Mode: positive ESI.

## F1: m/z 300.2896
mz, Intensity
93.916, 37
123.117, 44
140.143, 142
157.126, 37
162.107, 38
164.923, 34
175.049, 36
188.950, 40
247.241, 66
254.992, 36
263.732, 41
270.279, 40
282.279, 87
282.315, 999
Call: Best ion formula, uncertain: C18H38NO2+. Observed at 28.1 min.

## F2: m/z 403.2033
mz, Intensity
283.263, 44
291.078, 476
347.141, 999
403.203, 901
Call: Best ion formula, uncertain: C23H32O4P+. Observed at 26.5 min.
Possible structures for C23H31O4P [M+H]+ (probability): 31% Cc1cc2c(c(C(C)(C)C)c1)OP(=O)(O)Oc1c(cc(C)cc1C(C)(C)C)C2; 69% not listed
Annotated peaks: 403.203 = C23H32O4P+ precursor; 347.141 = C19H24O4P+ loss of C4H8; 291.078 = C15H16O4P+

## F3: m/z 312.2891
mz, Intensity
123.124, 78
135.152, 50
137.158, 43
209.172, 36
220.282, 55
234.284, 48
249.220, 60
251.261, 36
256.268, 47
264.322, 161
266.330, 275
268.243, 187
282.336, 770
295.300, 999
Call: Best ion formula, uncertain: C19H38NO2+. Some main peaks are unassigned, so the spectrum may be mixed. Observed at 27.8 min.

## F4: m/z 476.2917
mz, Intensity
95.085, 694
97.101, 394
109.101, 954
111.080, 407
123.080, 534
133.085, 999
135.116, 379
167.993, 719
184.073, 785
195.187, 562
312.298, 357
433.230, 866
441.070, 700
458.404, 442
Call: By mass alone: 109.101 C8H13+, 97.101 C7H13+, 95.085 C7H11+. Observed at 26.7 min.

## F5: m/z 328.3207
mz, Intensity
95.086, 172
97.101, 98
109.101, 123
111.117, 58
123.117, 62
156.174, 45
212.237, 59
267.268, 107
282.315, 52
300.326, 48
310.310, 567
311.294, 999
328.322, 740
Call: [M+H]+ of C20H41NO2; probably NAE 18:0, CCCCCCCCCCCCCCCCCC(=O)NCCO or a near isomer. Observed at 27.9 min.
Possible structures for C20H41NO2 [M+H]+ (probability): 71% NAE 18:0, CCCCCCCCCCCCCCCCCC(=O)NCCO; 29% not listed
Annotated peaks: 328.322 = C20H42NO2+ precursor; 311.294 = C20H39O2+ loss of NH3; 310.310 = C20H40NO+ loss of H2O; 300.326 = C19H42NO+ loss of CO; 282.315 = C19H40N+ loss of CH2O2; 267.268 = C18H35O+ loss of C2H7NO; 212.237 = C14H30N+; 156.174 = C10H22N+; 123.117 = C9H15+; 111.117 = C8H15+; 109.101 = C8H13+; 97.101 = C7H13+; 95.086 = C7H11+

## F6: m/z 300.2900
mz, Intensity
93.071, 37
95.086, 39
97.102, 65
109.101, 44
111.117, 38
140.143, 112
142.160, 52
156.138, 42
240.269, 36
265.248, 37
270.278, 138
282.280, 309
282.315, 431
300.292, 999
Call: C18H38NO2+; most likely C18H37NO2 as [M+H]+. No structure assigned. Observed at 27.1 min.
Annotated peaks: 300.292 = C18H38NO2+ precursor; 282.280 = C18H36NO+ loss of H2O; 270.278 = C17H36NO+ loss of CH2O; 240.269 = C16H34N+ loss of C2H4O2; 156.138 = C9H18NO+; 142.160 = C9H20N+; 140.143 = C9H18N+; 111.117 = C8H15+; 109.101 = C8H13+; 97.102 = C7H13+; 95.086 = C7H11+; 93.071 = C7H9+

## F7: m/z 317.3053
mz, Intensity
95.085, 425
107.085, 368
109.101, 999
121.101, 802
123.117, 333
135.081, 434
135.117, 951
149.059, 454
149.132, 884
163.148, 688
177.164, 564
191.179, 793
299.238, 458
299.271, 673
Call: Tentatively the lipid MG O-16:0 (C19H40O3, [M+H]+). Observed at 28.6 min.
Annotated peaks: 163.148 = C12H19+; 149.132 = C11H17+; 135.117 = C10H15+; 123.117 = C9H15+; 121.101 = C9H13+; 109.101 = C8H13+; 107.085 = C8H11+; 95.085 = C7H11+

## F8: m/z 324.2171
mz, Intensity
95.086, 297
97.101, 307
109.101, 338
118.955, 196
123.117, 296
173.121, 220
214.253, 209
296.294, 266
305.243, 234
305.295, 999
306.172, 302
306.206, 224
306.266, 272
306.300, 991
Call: Losses from the precursor: H2O to 306.206. By mass alone: 123.117 C9H15+, 109.101 C8H13+, 97.101 C7H13+, 95.086 C7H11+. Observed at 25.2 min.

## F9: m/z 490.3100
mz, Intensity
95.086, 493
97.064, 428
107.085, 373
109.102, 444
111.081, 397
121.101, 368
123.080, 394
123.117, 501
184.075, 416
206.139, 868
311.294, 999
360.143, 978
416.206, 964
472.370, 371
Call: By mass alone: 123.117 C9H15+, 121.101 C9H13+, 109.102 C8H13+, 107.085 C8H11+, 95.086 C7H11+. Observed at 28.5 min.

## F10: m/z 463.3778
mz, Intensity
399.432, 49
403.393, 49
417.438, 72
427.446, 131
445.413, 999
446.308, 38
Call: Ion formula C29H51O4+; adduct and structure open. This scan alone may not settle the call. Some main peaks are unassigned, so the spectrum may be mixed. Observed at 28.2 min.

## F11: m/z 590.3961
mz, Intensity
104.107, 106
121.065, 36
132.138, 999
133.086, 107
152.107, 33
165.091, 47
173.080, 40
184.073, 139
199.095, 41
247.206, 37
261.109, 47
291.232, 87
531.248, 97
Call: By mass alone: 132.138 C7H18NO+, 104.107 C5H14NO+. Observed at 26.7 min.

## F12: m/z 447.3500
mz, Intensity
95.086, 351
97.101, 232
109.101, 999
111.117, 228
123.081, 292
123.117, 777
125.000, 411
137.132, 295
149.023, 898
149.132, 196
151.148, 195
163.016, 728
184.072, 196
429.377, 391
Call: By mass alone: 151.148 C11H19+, 149.132 C11H17+, 137.132 C10H17+, 123.117 C9H15+, 111.117 C8H15+, 109.101 C8H13+, 97.101 C7H13+, 95.086 C7H11+. Observed at 27.5 min.

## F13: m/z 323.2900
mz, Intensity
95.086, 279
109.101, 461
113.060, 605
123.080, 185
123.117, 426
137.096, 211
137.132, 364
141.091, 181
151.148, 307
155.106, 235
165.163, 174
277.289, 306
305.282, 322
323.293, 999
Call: By mass alone: 123.117 C9H15+, 109.101 C8H13+, 95.086 C7H11+. Observed at 27.3 min.

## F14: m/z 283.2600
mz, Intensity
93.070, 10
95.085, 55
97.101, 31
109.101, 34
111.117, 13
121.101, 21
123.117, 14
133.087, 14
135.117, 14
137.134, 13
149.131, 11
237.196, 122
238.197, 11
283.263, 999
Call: No annotation. Observed at 26.8 min.

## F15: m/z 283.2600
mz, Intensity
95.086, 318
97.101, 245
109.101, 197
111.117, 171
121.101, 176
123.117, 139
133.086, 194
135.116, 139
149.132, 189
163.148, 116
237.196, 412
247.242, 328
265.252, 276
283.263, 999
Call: Ion formula C18H35O2+; adduct and structure open. Observed at 28.0 min.
Annotated peaks: 283.263 = C18H35O2+ precursor; 265.252 = C18H33O+ loss of H2O; 247.242 = C18H31+ loss of 2 H2O; 149.132 = C11H17+; 135.116 = C10H15+; 123.117 = C9H15+; 121.101 = C9H13+; 111.117 = C8H15+; 109.101 = C8H13+; 97.101 = C7H13+; 95.086 = C7H11+

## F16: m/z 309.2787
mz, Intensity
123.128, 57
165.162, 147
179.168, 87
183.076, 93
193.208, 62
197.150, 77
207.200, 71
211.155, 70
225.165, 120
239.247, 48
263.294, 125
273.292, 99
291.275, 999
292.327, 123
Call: Best ion formula, uncertain: C20H37O2+. Some main peaks are unassigned, so the spectrum may be mixed. Observed at 26.0 min.

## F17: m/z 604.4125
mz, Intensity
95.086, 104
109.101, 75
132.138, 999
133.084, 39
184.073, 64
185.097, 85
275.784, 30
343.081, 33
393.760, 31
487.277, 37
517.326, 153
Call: By mass alone: 132.138 C7H18NO+, 109.101 C8H13+, 95.086 C7H11+. Observed at 28.5 min.

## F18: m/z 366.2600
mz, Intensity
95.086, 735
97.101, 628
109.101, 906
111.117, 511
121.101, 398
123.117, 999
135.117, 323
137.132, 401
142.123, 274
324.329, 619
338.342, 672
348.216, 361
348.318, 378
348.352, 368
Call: By mass alone: 135.117 C10H15+, 123.117 C9H15+, 121.101 C9H13+, 111.117 C8H15+, 109.101 C8H13+, 97.101 C7H13+, 95.086 C7H11+. Observed at 27.5 min.

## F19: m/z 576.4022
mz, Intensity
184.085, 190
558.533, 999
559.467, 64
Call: Ion formula C30H59NO7P+; adduct and structure open. This scan alone may not settle the call. Some main peaks are unassigned, so the spectrum may be mixed. Observed at 25.3 min.

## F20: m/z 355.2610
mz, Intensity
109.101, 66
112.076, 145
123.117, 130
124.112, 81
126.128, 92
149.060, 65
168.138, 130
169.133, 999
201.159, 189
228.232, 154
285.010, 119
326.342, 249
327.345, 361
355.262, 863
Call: Best ion formula, uncertain: C22H36NaO2+. Another ion of the same compound would help confirm this. Observed at 26.6 min.

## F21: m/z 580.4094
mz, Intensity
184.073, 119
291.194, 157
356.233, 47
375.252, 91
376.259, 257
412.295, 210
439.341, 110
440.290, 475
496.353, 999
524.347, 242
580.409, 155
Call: Best ion formula, uncertain: C35H54N3O4+. Observed at 25.3 min.
Annotated peaks: 580.409 = C35H54N3O4+ precursor; 524.347 = C31H46N3O4+ loss of C4H8; 496.353 = C30H46N3O3+ loss of C5H8O; 440.290 = C26H38N3O3+; 412.295 = C25H38N3O2+; 376.259 = C21H34N3O3+; 375.252 = C23H35O4+; 356.233 = C21H30N3O2+; 291.194 = C18H27O3+; 184.073 = C9H12O4+•

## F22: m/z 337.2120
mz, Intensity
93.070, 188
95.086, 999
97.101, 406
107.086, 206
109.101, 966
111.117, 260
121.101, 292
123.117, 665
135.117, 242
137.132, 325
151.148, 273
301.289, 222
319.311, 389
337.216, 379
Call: Tentative formulas, best first: C16H34O5P+, score 0.12. By mass alone: 151.148 C11H19+, 137.132 C10H17+, 135.117 C10H15+, 123.117 C9H15+, 121.101 C9H13+, 111.117 C8H15+, 109.101 C8H13+, 107.086 C8H11+, 97.101 C7H13+, 95.086 C7H11+, 93.070 C7H9+. Observed at 26.5 min.

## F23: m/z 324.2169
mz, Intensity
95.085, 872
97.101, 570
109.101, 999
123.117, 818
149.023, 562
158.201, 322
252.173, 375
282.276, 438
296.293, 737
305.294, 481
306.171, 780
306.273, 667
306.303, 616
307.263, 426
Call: Best ion formula, uncertain: C18H30NO4+. Observed at 26.3 min.

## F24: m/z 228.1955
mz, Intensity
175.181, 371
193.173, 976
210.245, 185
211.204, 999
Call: Ion formula C13H26NO2+; adduct and structure open. This scan alone may not settle the call. Some main peaks are unassigned, so the spectrum may be mixed. Observed at 27.7 min.

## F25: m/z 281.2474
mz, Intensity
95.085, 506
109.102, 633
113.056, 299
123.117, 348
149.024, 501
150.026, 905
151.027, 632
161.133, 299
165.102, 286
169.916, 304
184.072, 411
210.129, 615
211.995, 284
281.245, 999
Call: By mass alone: 123.117 C9H15+, 109.102 C8H13+, 95.085 C7H11+. Observed at 26.8 min.

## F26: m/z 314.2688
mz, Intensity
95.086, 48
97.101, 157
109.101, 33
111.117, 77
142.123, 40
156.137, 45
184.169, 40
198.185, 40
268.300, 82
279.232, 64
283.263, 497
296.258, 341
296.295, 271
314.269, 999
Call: C18H36NO3+; most likely C18H35NO3 as [M+H]+. No structure assigned. Observed at 26.8 min.

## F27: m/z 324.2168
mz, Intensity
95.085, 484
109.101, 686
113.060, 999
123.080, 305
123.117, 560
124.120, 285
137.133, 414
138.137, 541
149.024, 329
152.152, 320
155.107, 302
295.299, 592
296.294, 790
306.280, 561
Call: Best ion formula, uncertain: C18H30NO4+. Observed at 27.3 min.
Annotated peaks: 155.107 = C9H15O2+; 149.024 = C8H5O3+; 137.133 = C10H17+; 123.117 = C9H15+; 123.080 = C8H11O+; 113.060 = C6H9O2+; 109.101 = C8H13+; 95.085 = C7H11+

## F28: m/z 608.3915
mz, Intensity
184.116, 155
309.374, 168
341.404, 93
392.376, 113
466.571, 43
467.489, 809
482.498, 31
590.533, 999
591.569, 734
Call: Best ion formula, uncertain: C30H59NO9P+. This scan alone may not settle the call. Some main peaks are unassigned, so the spectrum may be mixed. Observed at 25.3 min.

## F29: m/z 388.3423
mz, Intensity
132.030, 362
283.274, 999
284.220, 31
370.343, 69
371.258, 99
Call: Ion formula C22H46NO4+; adduct and structure open. This scan alone may not settle the call. Observed at 25.8 min.

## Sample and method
Sample origin: Mus musculus; MERS coronavirus
Mass spectrometer: LTQ Orbitrap Velos
Strain: C57BL/6J-hDPP4
Time: day 4
Treatment: icMERS-CoV MA1 infection, 5x10^6 pfu
Method: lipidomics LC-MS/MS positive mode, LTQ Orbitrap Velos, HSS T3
Material: lung
Dose: 5x10^6 pfu
Dataset: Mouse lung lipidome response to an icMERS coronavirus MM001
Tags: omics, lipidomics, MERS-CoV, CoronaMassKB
